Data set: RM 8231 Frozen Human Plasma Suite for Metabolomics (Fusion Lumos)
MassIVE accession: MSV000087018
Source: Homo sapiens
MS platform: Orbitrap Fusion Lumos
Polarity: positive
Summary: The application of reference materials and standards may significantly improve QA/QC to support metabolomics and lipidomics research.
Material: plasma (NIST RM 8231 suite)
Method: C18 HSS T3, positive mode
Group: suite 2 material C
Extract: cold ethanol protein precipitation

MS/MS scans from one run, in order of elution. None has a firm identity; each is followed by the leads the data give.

dict(Title="F1", PrecursorMz=540.3040, RtSec=774, ms2=[(146.981, 100, "C2H5NaO4P+"), (104.106, 86, "C5H14NO+"), (481.231, 62, "C23H39NaO7P+ (C3H9N lost)"), (86.096, 47, "C5H12N+"), (335.256, 18, "C21H35O3+"), (184.072, 18), (81.069, 11, "C6H9+"), (540.305, 11, "precursor"), (357.239, 10), (95.085, 8, "C7H11+")])
-> Tentatively the lipid LPC 18:3 (C26H48NO7P, [M+Na]+).

dict(Title="F2", PrecursorCharge="1+", PrecursorMz=265.2516, RtSec=774, ms2=[(82.064, 100), (69.069, 63, "C5H9+"), (55.054, 55, "C4H7+"), (81.069, 55, "C6H9+"), (67.054, 51, "C5H7+"), (95.085, 49, "C7H11+"), (83.085, 41, "C6H11+"), (83.068, 37), (57.069, 33, "C4H9+"), (93.069, 31, "C7H9+")])
-> Ion formula C18H33O+; adduct and structure open.

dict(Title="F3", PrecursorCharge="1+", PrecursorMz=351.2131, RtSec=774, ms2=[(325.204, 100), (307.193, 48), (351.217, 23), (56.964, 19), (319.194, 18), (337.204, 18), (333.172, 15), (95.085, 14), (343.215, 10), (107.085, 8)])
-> Tentative composition C18H32NaO5+. The call may need more than this one scan.

dict(Title="F4", PrecursorCharge="1+", PrecursorMz=311.1841, RtSec=775, ms2=[(69.069, 100, "C5H9+"), (237.148, 76, "C14H21O3+ (C3H6O2 lost)"), (55.054, 74, "C4H7+"), (83.085, 58, "C6H11+"), (81.069, 54, "C6H9+"), (57.033, 54, "C3H5O+"), (95.085, 48, "C7H11+"), (57.069, 43, "C4H9+"), (67.054, 39, "C5H7+"), (97.100, 35, "C7H13+")])
-> Tentative composition C17H27O5+.

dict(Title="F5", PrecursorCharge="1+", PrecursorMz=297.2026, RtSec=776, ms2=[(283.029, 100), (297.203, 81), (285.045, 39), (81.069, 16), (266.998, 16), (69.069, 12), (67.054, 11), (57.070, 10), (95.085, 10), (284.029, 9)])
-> Likely formula C15H30O4 ([M+Na]+, ion C15H30NaO4+).

dict(Title="F6", PrecursorMz=524.3116, RtSec=776, ms2=[(104.106, 100, "C5H14NO+"), (86.096, 54, "C5H12N+"), (184.072, 35, "C5H15NO4P+"), (524.311, 28, "precursor"), (124.999, 14, "C2H6O4P+"), (181.025, 10, "C5H10O5P+"), (163.014, 8, "C5H8O4P+"), (71.072, 5), (341.178, 5), (60.080, 4, "C3H10N+")])
-> Tentative composition C28H47NO6P+.

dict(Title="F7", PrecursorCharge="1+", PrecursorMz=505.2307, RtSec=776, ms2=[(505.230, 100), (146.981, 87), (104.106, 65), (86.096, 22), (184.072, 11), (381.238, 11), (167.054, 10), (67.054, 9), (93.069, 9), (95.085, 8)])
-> Small ions: 104.106 C5H14NO+, 95.085 C7H11+, 93.069 C7H9+, 86.096 C5H12N+, 67.054 C5H7+. No confident formula. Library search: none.

dict(Title="F8", PrecursorCharge="1+", PrecursorMz=500.2753, RtSec=776, ms2=[(86.096, 100, "C5H12N+"), (104.106, 47, "C5H14NO+"), (163.014, 28), (124.999, 26), (87.099, 23), (184.072, 15), (442.241, 11), (62.059, 10, "C2H8NO+"), (181.025, 10), (93.069, 9, "C7H9+")])
-> Tentative composition C23H44NNaO7P+. A better scan would help confirm this.

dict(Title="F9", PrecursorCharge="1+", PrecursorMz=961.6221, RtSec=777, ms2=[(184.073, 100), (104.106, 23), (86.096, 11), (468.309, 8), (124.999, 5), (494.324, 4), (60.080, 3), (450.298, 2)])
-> Small ions: 104.106 C5H14NO+, 86.096 C5H12N+. No confident formula. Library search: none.

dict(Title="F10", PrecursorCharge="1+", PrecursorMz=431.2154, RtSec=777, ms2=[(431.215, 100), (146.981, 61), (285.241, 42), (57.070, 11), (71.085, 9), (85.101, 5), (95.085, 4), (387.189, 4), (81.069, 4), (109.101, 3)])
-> Small ions: 109.101 C8H13+, 95.085 C7H11+, 85.101 C6H13+, 81.069 C6H9+, 71.085 C5H11+, 57.070 C4H9+. Tentative formulas, best first: C19H37NaO7P+, score 0.14. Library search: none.

dict(Title="F11", PrecursorMz=500.3121, RtSec=778, ms2=[(86.096, 100, "C5H12N+"), (500.311, 74, "precursor"), (163.014, 27, "C5H8O4P+"), (124.999, 21, "C2H6O4P+"), (104.106, 19, "C5H14NO+"), (181.025, 14, "C5H10O5P+"), (184.072, 14, "C5H15NO4P+"), (71.072, 9), (93.069, 8, "C7H9+"), (441.239, 7)])
-> Tentatively the lipid LPC 18:3 (C26H48NO7P, [M+H-H2O]+).

dict(Title="F12", PrecursorCharge="1+", PrecursorMz=590.3195, RtSec=779, ms2=[(146.981, 100, "C2H5NaO4P+"), (86.096, 42, "C5H12N+"), (531.245, 27, "C27H41NaO7P+ (C3H9N lost)"), (407.253, 22), (385.272, 15, "C25H37O3+"), (104.106, 9, "C5H14NO+"), (67.054, 9, "C5H7+"), (79.053, 8, "C6H7+"), (93.069, 8, "C7H9+"), (91.053, 7, "C7H7+")])
-> Tentatively the lipid LPC 22:6 (C30H50NO7P, [M+Na]+).

dict(Title="F13", PrecursorCharge="1+", PrecursorMz=506.3222, RtSec=779, ms2=[(184.073, 100, "C5H15NO4P+"), (104.106, 95, "C5H14NO+"), (86.096, 27, "C5H12N+"), (146.981, 24), (506.328, 9), (124.999, 7, "C2H6O4P+"), (60.080, 7, "C3H10N+"), (488.313, 4), (95.085, 4), (81.069, 3)])
-> Likely formula C25H48NO7P ([M+H]+, ion C25H49NO7P+).

dict(Title="F14", PrecursorCharge="1+", PrecursorMz=512.3328, RtSec=779, ms2=[(104.106, 100, "C5H14NO+"), (86.096, 15, "C5H12N+"), (184.073, 13, "C5H15NO4P+"), (105.110, 5), (476.314, 5), (311.257, 3), (60.080, 3), (240.099, 3), (447.181, 3), (124.999, 2)])
-> Tentatively the lipid LPC 16:0;O (C24H50NO8P, [M+H]+).

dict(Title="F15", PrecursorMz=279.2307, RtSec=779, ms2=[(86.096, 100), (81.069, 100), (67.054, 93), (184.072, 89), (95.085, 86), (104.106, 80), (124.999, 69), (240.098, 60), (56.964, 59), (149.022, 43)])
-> Small ions: 95.085 C7H11+, 86.096 C5H12N+, 81.069 C6H9+, 67.054 C5H7+. No confident formula. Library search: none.
